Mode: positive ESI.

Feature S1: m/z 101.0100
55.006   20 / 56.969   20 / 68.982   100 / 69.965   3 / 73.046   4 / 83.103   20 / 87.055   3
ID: Reads as inorganic or metal-containing ion. Estimated probability 0.80. tR 1.5 min.

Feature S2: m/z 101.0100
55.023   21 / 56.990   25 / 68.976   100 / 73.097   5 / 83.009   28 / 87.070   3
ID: Reads as inorganic or metal-containing ion. This scan alone may not settle the call. Estimated probability 0.78. tR 1.5 min.

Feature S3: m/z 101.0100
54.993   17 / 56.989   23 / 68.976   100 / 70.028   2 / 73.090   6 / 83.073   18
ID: Reads as inorganic or metal-containing ion. This scan alone may not settle the call. Estimated probability 0.78. tR 1.5 min.

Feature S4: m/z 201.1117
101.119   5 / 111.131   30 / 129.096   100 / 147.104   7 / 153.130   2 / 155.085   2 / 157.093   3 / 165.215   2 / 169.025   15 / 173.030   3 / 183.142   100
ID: Tentative composition C10H17O4+. This scan alone may not settle the call. Much of the strong signal is not assigned to this ion. tR 1.4 min.

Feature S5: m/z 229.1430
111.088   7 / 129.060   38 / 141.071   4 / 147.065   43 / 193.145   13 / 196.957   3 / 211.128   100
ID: Tentative composition C12H21O4+. This scan alone may not settle the call. tR 1.3 min.

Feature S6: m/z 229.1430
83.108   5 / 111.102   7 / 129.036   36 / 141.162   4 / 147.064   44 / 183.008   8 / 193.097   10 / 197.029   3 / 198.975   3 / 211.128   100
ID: Tentative composition C12H21O4+. This scan alone may not settle the call. Much of the strong signal is not assigned to this ion. tR 1.4 min.

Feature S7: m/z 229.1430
111.104   7 / 129.080   35 / 141.188   4 / 147.073   43 / 183.004   2 / 193.121   12 = C12H17O2+ (2 H2O lost) / 197.063   3 / 211.133   100 = C12H19O3+ (H2O lost)
ID: Tentative composition C12H21O4+. This scan alone may not settle the call. Estimated probability 0.88. tR 1.4 min.

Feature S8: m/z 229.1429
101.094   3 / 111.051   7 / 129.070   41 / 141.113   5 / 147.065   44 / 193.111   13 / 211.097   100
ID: Tentative composition C12H21O4+. This scan alone may not settle the call. Much of the strong signal is not assigned to this ion. tR 1.4 min.

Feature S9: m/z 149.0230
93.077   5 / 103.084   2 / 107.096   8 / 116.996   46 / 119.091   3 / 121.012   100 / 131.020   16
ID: Tentative composition C8H5O3+. This scan alone may not settle the call. Much of the strong signal is not assigned to this ion. tR 1.4 min.

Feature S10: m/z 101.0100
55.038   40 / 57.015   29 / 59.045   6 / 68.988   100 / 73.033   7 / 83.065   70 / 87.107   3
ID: Reads as inorganic or metal-containing ion. This scan alone may not settle the call. Estimated probability 0.78. tR 1.5 min.

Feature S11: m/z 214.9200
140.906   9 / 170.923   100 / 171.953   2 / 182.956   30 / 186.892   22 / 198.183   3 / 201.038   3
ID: Reads as inorganic or metal-containing ion. This scan alone may not settle the call. Estimated probability 0.78. tR 1.6 min.

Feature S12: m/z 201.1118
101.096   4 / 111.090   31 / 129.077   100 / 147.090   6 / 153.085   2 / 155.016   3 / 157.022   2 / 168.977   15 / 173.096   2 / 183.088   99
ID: Tentative composition C10H17O4+. This scan alone may not settle the call. Much of the strong signal is not assigned to this ion. tR 1.3 min.

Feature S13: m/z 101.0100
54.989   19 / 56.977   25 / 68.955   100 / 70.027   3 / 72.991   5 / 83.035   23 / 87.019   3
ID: Reads as inorganic or metal-containing ion. Estimated probability 0.80. tR 1.5 min.

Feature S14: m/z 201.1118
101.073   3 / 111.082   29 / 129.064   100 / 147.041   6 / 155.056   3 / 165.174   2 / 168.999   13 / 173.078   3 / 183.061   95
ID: Tentative composition C10H17O4+. This scan alone may not settle the call. Much of the strong signal is not assigned to this ion. tR 1.3 min.

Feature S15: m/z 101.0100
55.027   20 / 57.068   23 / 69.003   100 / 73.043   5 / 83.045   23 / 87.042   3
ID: Reads as inorganic or metal-containing ion. This scan alone may not settle the call. Estimated probability 0.78. tR 1.5 min.

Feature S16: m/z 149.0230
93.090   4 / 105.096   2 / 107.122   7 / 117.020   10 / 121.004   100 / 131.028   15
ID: Tentative composition C8H5O3+. This scan alone may not settle the call. Much of the strong signal is not assigned to this ion. tR 1.4 min.

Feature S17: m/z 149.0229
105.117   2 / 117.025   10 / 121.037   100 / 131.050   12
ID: Tentative composition C8H5O3+. This scan alone may not settle the call. Much of the strong signal is not assigned to this ion. tR 1.4 min.

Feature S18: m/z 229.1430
83.114   5 / 101.109   3 / 111.093   8 / 129.088   38 / 141.175   5 / 147.081   44 = C10H11O+ (C2H10O3 lost) / 183.102   2 / 193.141   13 / 197.056   3 / 211.133   100 = C12H19O3+ (H2O lost)
ID: Ion C12H21O4+, likely [M+H]+ of C12H20O4; structure open. Estimated probability 0.71. tR 1.4 min.

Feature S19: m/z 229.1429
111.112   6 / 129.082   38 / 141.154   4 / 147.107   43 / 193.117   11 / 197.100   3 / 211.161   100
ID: Tentative composition C12H21O4+. This scan alone may not settle the call. Much of the strong signal is not assigned to this ion. tR 1.3 min.

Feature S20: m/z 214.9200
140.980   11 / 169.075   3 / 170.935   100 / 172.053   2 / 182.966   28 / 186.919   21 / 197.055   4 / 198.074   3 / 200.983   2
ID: Reads as inorganic or metal-containing ion. This scan alone may not settle the call. Estimated probability 0.78. tR 1.6 min.

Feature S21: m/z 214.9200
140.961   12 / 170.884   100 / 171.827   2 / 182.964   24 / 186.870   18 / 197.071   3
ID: Reads as inorganic or metal-containing ion. This scan alone may not settle the call. Estimated probability 0.78. tR 1.6 min.

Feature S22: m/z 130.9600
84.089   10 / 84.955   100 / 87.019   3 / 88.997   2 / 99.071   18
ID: Reads as inorganic or metal-containing ion. Estimated probability 0.80. tR 1.6 min.

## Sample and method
MS platform: LTQ Orbitrap Velos (Thermo Scientific)
Run type: pooled QC
Study: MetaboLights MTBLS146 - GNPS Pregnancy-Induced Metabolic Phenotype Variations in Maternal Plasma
